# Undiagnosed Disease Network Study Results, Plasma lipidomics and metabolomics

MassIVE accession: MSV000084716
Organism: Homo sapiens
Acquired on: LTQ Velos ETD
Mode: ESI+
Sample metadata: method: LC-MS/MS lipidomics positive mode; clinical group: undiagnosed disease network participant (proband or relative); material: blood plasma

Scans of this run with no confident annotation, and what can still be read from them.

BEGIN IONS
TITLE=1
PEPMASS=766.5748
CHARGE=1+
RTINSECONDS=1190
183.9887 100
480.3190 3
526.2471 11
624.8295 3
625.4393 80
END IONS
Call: Best ion formula, uncertain: C44H81NO7P+. A better scan would help confirm this.

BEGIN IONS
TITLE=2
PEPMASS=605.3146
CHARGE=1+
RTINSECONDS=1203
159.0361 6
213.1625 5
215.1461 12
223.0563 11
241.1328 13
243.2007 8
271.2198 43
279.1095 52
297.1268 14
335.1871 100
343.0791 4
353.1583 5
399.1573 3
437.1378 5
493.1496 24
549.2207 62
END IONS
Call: Ion formula C33H51O6P2+; adduct and structure open. A better scan would help confirm this.

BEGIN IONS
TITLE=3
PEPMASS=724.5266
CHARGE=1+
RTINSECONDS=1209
361.2402 31 C25H31NO+•
364.2002 100
706.4262 13
END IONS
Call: Best ion formula, uncertain: C41H75NO7P+. Likely class: Glycerophospholipids. A better scan would help confirm this.
